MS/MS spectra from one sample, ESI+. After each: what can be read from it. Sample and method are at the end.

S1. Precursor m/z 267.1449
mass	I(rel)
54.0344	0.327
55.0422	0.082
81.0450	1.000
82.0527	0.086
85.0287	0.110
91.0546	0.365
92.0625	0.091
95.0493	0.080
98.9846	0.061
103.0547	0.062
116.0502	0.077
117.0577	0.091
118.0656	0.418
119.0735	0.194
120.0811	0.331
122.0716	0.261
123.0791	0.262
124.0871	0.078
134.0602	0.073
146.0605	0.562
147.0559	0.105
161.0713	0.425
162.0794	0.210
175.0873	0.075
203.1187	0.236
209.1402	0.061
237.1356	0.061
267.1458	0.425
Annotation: Candidate ion formulas, none certain: C12H19N4O3+ (score 0.75, explains 100%). The first would be C12H18N4O3 as [M+H]+. Under C12H19N4O3+: fragment formulas: 237.1356 C11H17N4O2+, 209.1402 C10H17N4O+, 175.0873 C10H11N2O+, 161.0713 C9H9N2O+, 147.0559 C8H7N2O+, 146.0605 C9H8NO+, 134.0602 C8H8NO+, 124.0871 C6H10N3+, 122.0716 C6H8N3+, 120.0811 C8H10N+, 118.0656 C8H8N+, 116.0502 C8H6N+, 103.0547 C8H7+, 95.0493 C6H7O+, 91.0546 C7H7+, 85.0287 C4H5O2+, 81.0450 C4H5N2+, 54.0344 C3H4N+. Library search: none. The spectrum may be mixed. tR 441 s. Collision energy 53.

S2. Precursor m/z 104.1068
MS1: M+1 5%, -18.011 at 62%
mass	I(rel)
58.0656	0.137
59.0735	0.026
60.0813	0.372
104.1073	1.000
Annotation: [M]+ of C5H14NO; a weak lead is Choline, C[N+](C)(C)CCO or something close to it. Likely class: Organonitrogen compounds. Estimated probability 0.62. tR 447 s. Collision energy 53.
Ranked candidates for C5H14NO [M]+: Choline, C[N+](C)(C)CCO: 0.47 | other: 0.53
Peak assignments: m/z 58.0656 C3H8N+ loss of C2H6O | m/z 60.0813 C3H10N+ loss of C2H4O | m/z 104.1073 C5H14NO+ (precursor)

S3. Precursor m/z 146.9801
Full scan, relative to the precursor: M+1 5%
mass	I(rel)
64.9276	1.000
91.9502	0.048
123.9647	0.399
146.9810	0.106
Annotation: Likely inorganic or metal-containing ion. Estimated probability 0.65. tR 444 s. Collision energy 53.

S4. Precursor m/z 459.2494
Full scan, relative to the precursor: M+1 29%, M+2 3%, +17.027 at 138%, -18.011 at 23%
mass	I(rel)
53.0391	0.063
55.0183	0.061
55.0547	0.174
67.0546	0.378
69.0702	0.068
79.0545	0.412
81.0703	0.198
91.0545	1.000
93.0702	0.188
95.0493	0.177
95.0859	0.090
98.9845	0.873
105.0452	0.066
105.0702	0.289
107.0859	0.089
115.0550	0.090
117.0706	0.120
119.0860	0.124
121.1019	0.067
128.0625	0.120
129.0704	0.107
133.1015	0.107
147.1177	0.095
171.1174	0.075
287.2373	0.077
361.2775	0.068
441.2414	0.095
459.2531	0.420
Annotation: Candidate ion formulas, none certain: C23H40O7P+ (score 0.84, explains 100%). The first would be C23H39O7P as [M+H]+. Under C23H40O7P+: fragment formulas: 441.2414 C23H38O6P+, 287.2373 C20H31O+, 171.1174 C13H15+, 147.1177 C11H15+, 133.1015 C10H13+, 129.0704 C10H9+, 121.1019 C9H13+, 119.0860 C9H11+, 117.0706 C9H9+, 115.0550 C9H7+, 107.0859 C8H11+, 105.0702 C8H9+, 98.9845 H4O4P+, 95.0859 C7H11+, 95.0493 C6H7O+, 93.0702 C7H9+, 91.0545 C7H7+, 81.0703 C6H9+, 79.0545 C6H7+, 69.0702 C5H9+, 67.0546 C5H7+, 55.0547 C4H7+, 55.0183 C3H3O+, 53.0391 C4H5+. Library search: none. tR 448 s. Collision energy 53.

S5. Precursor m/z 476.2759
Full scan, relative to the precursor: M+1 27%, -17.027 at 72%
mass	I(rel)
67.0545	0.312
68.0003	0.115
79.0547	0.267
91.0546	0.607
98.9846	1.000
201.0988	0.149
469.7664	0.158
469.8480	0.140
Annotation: No confident formula. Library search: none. tR 447 s. Collision energy 53.

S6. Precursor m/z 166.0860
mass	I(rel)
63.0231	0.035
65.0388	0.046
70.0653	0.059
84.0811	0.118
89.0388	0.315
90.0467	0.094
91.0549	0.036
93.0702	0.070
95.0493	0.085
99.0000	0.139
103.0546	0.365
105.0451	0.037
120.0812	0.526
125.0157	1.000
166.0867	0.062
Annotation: Composition C9H12NO2+; not identified further. Estimated probability 1.00. The spectrum may be mixed. tR 441 s. Collision energy 53.
Peak assignments: m/z 65.0388 C5H5+ loss of C4H7NO2 | m/z 70.0653 C4H8N+ loss of C5H4O2 | m/z 84.0811 C5H10N+ loss of C4H2O2 | m/z 89.0388 C7H5+ loss of C2H7NO2 | m/z 93.0702 C7H9+ loss of C2H3NO2 | m/z 95.0493 C6H7O+ loss of C3H5NO | m/z 103.0546 C8H7+ loss of CH5NO2 | m/z 120.0812 C8H10N+ loss of CH2O2 | m/z 166.0867 C9H12NO2+ (precursor)

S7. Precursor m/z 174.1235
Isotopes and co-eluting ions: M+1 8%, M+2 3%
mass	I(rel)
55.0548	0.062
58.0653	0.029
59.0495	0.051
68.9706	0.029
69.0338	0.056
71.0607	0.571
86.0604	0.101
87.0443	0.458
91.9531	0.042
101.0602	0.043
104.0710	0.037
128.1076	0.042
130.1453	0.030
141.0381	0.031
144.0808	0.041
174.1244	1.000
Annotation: Ion C7H16N3O2+, likely [M+H]+ of C7H15N3O2; structure open. Estimated probability 0.87. tR 440 s. Collision energy 53.
Ranked candidates for C7H15N3O2 [M+H]+: 4-[[amino(dimethylamino)methylidene]amino]butanoic acid, CN(C)C(N)=NCCCC(=O)O: 0.13 | other: 0.87
Peak assignments: m/z 55.0548 C4H7+ loss of C3H9N3O2 | m/z 58.0653 C3H8N+ loss of C4H8N2O2 | m/z 59.0495 C3H7O+ loss of C4H9N3O | m/z 69.0338 C4H5O+ loss of C3H11N3O | m/z 71.0607 C3H7N2+ loss of C4H9NO2 | m/z 86.0604 C4H8NO+ loss of C3H8N2O | m/z 87.0443 C4H7O2+ loss of C3H9N3 | m/z 101.0602 C5H9O2+ loss of C2H7N3 | m/z 104.0710 C4H10NO2+ loss of C3H6N2 | m/z 174.1244 C7H16N3O2+ (precursor)

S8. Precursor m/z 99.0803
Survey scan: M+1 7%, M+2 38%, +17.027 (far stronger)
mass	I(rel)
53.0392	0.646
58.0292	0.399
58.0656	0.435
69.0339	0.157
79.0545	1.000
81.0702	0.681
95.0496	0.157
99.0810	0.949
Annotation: Ion C6H11O+, likely [M+H]+ of C6H10O; structure open. tR 441 s. Collision energy 53.

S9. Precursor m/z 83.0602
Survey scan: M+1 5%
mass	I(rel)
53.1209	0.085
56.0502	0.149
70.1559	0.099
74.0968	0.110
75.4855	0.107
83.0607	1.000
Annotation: Ion C4H7N2+, likely [M+H]+ of C4H6N2; structure open. tR 450 s. Collision energy 53.

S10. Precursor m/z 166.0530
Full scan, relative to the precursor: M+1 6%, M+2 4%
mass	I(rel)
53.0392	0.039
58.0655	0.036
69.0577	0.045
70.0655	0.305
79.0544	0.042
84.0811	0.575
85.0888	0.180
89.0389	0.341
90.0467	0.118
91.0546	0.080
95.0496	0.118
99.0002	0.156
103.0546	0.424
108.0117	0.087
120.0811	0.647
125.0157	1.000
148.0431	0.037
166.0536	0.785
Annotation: Best ion formula, uncertain: C5H12NO3S+. The call may need more than this one scan. Much of the strong signal is not assigned to this ion. tR 444 s. Collision energy 53.

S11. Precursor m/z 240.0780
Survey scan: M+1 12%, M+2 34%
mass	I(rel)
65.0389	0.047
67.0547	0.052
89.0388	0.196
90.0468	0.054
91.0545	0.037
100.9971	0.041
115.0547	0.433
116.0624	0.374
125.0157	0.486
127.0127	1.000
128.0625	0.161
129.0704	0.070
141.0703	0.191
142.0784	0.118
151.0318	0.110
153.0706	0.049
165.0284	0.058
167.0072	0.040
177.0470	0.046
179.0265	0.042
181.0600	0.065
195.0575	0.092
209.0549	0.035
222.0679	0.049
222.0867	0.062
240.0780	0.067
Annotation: Composition C12H15ClNO2+; not identified further. Estimated probability 1.00. tR 450 s. Collision energy 53.
Peak assignments: m/z 65.0389 C5H5+ loss of C7H10ClNO2 | m/z 67.0547 C5H7+ loss of C7H8ClNO2 | m/z 89.0388 C7H5+ loss of C5H10ClNO2 | m/z 115.0547 C9H7+ loss of C3H8ClNO2 | m/z 116.0624 C9H8+• | m/z 125.0157 C7H6Cl+ loss of C5H9NO2 | m/z 128.0625 C10H8+• | m/z 129.0704 C10H9+ loss of C2H6ClNO2 | m/z 141.0703 C11H9+ loss of CH6ClNO2 | m/z 142.0784 C11H10+• | m/z 151.0318 C9H8Cl+ loss of C3H7NO2 | m/z 153.0706 C12H9+ loss of H6ClNO2 | m/z 177.0470 C11H10Cl+ loss of CH5NO2 | m/z 179.0265 C10H8ClO+ loss of C2H7NO | m/z 195.0575 C11H12ClO+ loss of CH3NO | m/z 222.0679 C12H13ClNO+ loss of H2O | m/z 240.0780 C12H15ClNO2+ (precursor)

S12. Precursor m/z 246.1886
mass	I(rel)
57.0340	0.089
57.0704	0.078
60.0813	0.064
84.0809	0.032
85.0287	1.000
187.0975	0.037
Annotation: Best ion formula, uncertain: C12H25N2O3+. The selected precursor is its M+1 isotope peak. Estimated probability 0.81. The spectrum may be mixed. tR 444 s. Collision energy 53.

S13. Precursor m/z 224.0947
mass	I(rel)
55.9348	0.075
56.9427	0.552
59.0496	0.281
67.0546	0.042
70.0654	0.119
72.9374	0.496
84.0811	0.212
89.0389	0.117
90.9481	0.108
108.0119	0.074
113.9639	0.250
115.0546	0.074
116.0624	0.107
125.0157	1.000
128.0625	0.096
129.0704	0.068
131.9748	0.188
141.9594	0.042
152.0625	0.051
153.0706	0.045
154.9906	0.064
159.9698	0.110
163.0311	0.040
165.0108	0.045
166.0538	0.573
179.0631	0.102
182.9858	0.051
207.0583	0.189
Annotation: No confident formula. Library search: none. The spectrum may be mixed. tR 444 s. Collision energy 53.

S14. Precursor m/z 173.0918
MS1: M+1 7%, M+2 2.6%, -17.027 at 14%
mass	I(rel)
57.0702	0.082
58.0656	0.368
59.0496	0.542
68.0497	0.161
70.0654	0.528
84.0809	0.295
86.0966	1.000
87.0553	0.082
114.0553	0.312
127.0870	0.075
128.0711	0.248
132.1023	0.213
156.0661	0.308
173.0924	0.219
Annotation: Tentatively prop-2-enyl (2S)-2,4-diamino-4-oxobutanoate, C=CCOC(=O)C(N)CC(N)=O (C7H12N2O3, [M+H]+). Estimated probability 0.54. tR 441 s. Collision energy 53.
Ranked candidates for C7H12N2O3 [M+H]+: prop-2-enyl (2S)-2,4-diamino-4-oxobutanoate, C=CCOC(=O)C(N)CC(N)=O: 0.54 | 4-amino-4-oxo-2-(prop-2-enylamino)butanoic acid, C=CCNC(CC(N)=O)C(=O)O: 0.04 | other: 0.42
Peak assignments: m/z 57.0702 C4H9+ loss of C3H4N2O3 | m/z 58.0656 C3H8N+ loss of C4H5NO3 | m/z 59.0496 C3H7O+ loss of C4H6N2O2 | m/z 68.0497 C4H6N+ loss of C3H7NO3 | m/z 70.0654 C4H8N+ loss of C3H5NO3 | m/z 84.0809 C5H10N+ loss of C2H3NO3 | m/z 86.0966 C5H12N+ loss of C2HNO3 | m/z 87.0553 C3H7N2O+ loss of C4H6O2 | m/z 114.0553 C5H8NO2+ loss of C2H5NO | m/z 127.0870 C6H11N2O+ loss of CH2O2 | m/z 128.0711 C6H10NO2+ loss of CH3NO | m/z 156.0661 C7H10NO3+ loss of NH3 | m/z 173.0924 C7H13N2O3+ (precursor)

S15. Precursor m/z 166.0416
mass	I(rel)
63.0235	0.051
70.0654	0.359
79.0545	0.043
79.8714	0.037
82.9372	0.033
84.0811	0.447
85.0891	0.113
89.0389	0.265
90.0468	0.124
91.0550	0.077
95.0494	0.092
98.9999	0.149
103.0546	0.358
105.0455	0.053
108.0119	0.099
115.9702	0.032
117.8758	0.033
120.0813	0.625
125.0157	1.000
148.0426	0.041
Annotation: Best ion formula, uncertain: C9H9ClN+. The call may need more than this one scan. Estimated probability 0.84. The spectrum may be mixed. tR 443 s. Collision energy 53.
Peak assignments: m/z 63.0235 C5H3+ loss of C4H6ClN | m/z 79.0545 C6H7+ loss of C3H2ClN | m/z 89.0389 C7H5+ loss of C2H4ClN | m/z 90.0468 C7H6+• | m/z 91.0550 C7H7+ loss of C2H2ClN | m/z 98.9999 C5H4Cl+ loss of C4H5N | m/z 103.0546 C8H7+ loss of CH2ClN | m/z 125.0157 C7H6Cl+ loss of C2H3N

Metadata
Organism or sample type: Rattus norvegicus
Acquired on: Thermo Q Exactive Orbitrap
Study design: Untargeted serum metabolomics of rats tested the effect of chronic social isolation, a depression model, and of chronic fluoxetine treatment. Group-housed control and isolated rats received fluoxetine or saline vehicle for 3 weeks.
Run details: treatment: vehicle (saline); time: 3 weeks treatment; health: chronic social isolation (depression model); material: serum; group: Chronic social isolation
Project: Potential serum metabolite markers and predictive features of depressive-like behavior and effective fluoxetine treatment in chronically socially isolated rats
